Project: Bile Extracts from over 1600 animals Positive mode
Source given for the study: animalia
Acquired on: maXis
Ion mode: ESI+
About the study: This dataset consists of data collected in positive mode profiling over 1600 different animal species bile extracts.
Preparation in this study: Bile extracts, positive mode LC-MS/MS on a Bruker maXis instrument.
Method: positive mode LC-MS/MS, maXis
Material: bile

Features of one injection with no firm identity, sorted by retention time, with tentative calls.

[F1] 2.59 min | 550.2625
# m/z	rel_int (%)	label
356.221	100.0	C22H30NO3+
532.256	30.9	C28H38NO9+
550.265	27.7	C28H40NO10+ precursor
357.222	26.6
374.229	13.5
533.242	9.0	C28H37O10+
312.198	8.6	C20H26NO2+
356.136	6.4	C16H22NO8+
187.100	5.6
272.166	5.5	C17H22NO2+
375.238	5.5	C19H35O7+
229.132	5.4
201.123	4.7
185.084	4.6
-> Ion formula probably C28H40NO10+. (p = 0.52)

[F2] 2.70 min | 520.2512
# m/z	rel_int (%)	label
326.210	100.0	C21H28NO2+
520.252	45.5	C27H38NO9+ precursor
502.242	40.0	C27H36NO8+
344.221	22.7	C21H30NO3+
327.213	21.1
503.246	13.1
345.226	5.4
328.217	2.6
504.251	2.3
-> Likely formula C27H37NO9 ([M+H]+, ion C27H38NO9+). (p = 0.90)

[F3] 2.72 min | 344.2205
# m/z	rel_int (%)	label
326.210	100.0	C21H28NO2+
213.127	48.3	C15H17O+
344.221	29.4	C21H30NO3+ precursor
327.215	22.2
187.113	15.3	C13H15O+
201.090	14.9	C13H13O2+
145.067	13.8
126.094	9.7
185.098	9.3	C13H13O+
214.132	7.0
157.067	6.7
171.084	5.1
328.216	3.0
188.117	2.7
-> Tentatively Hydroxybutorphanol, Oc1ccc2c(c1)C13CCCCC1(O)C(C2)N(CC1CC(O)C1)CC3 (C21H29NO3, [M+H]+). Likely class: Phenanthrenes and derivatives. (p = 0.54).
Possible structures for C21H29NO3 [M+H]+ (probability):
  Hydroxybutorphanol, Oc1ccc2c(c1)C13CCCCC1(O)C(C2)N(CC1CC(O)C1)CC3, p=54%
  Oc1ccc2c(c1)C13CCCCC1(O)C(O)(C2)N(CC1CCC1)CC3, p=7%
  something else, p=39%

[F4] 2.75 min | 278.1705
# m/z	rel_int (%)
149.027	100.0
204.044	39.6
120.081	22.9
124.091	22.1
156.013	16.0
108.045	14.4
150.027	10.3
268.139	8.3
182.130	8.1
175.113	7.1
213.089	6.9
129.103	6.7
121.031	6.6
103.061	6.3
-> Low-mass fragments fit 129.103 C6H13N2O+, 120.081 C8H10N+.

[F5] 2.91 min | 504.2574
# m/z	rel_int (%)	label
310.216	100.0	C21H28NO+
504.257	46.9	C27H38NO8+ precursor
486.247	41.2	C27H36NO7+
311.219	22.9
328.226	20.8	C21H30NO2+
487.251	13.6
329.230	5.1
488.255	2.7
312.224	2.6
-> Likely formula C27H37NO8 ([M+H]+, ion C27H38NO8+). (p = 0.79)

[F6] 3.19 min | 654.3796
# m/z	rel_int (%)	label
427.254	100.0
428.257	33.2
330.197	24.9
211.148	20.8	C16H19+
200.137	20.3
325.185	15.4
183.149	15.2	C10H19N2O+
308.191	11.3	C11H26N5O5+
228.135	10.8	C10H18N3O3+
136.078	10.1
129.102	9.1	C6H13N2O+
330.166	7.9
331.212	7.8
429.260	7.3
-> Tentatively CCC(C)C(NC(=O)C(N)CC(N)=O)C(=O)N1CCCC1C(=O)N1CCCC1C(=O)NC(CC(C)C)C(=O)NC(C(=O)O)C(C)O or a related isomer (C30H51N7O9, [M+H]+). (p = 0.52).
Possible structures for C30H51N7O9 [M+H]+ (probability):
  CCC(C)C(NC(=O)C(N)CC(N)=O)C(=O)N1CCCC1C(=O)N1CCCC1C(=O)NC(CC(C)C)C(=O)NC(C(=O)O)C(C)O, p=37%
  CC(C)CC(NC(=O)C1CCCN1C(=O)C1CCCN1C(=O)C(CC(C)C)NC(=O)C(N)CC(N)=O)C(=O)NC(C(=O)O)C(C)O, p=6%
  something else, p=57%

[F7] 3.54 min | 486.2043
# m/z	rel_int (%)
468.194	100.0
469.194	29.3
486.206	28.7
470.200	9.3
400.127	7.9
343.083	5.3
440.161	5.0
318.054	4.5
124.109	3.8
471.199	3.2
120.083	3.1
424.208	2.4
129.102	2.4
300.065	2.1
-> Mass differences fit H2O to 468.194. Ranked ion formulas (unconfirmed): C25H32N3O5S+ (68% of fragment height).

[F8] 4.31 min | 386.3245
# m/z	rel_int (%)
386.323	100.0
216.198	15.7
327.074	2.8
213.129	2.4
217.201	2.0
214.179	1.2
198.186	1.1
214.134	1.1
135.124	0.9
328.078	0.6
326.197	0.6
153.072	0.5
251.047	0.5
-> Ranked ion formulas (unconfirmed): C22H44NO4+ (39% of fragment height). If C22H44NO4+: fragments: 216.198 C12H26NO2+, 214.179 C12H24NO2+, 198.186 C12H24NO+.

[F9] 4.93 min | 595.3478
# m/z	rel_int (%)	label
365.284	100.0	C26H37O+
283.202	47.9
383.294	43.6	C26H39O2+
366.286	26.6
573.243	26.2
257.189	21.5	C18H25O+
145.101	20.6	C11H13+
225.165	12.9	C17H21+
384.294	12.6
347.263	12.0
401.312	11.3
265.191	10.2
143.086	9.4	C11H11+
251.185	9.0	C12H27O5+
-> Ion formula probably C32H51O10+. (p = 0.68)

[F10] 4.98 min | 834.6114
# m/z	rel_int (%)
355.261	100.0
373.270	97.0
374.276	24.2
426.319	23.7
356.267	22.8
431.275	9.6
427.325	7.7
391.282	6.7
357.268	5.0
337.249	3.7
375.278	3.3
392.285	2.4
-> Composition C48H84NO10+; not identified further.

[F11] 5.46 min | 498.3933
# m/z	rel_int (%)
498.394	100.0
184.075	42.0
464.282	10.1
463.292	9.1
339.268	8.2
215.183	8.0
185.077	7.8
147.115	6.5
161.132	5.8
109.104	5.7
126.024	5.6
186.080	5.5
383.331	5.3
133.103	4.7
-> No annotation.

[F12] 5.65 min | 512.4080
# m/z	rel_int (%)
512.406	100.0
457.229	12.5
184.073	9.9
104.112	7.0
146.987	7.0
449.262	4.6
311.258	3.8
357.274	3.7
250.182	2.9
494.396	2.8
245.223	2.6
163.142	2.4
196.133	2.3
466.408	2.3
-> Mass differences fit CH2O2 to 466.408.

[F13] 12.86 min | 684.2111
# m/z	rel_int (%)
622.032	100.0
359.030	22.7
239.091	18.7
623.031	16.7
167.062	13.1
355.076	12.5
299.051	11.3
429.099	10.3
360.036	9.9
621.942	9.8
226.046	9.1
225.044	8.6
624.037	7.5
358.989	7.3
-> Ion formula probably C30H38NO17+. Some main peaks are unassigned, so the spectrum may be mixed.
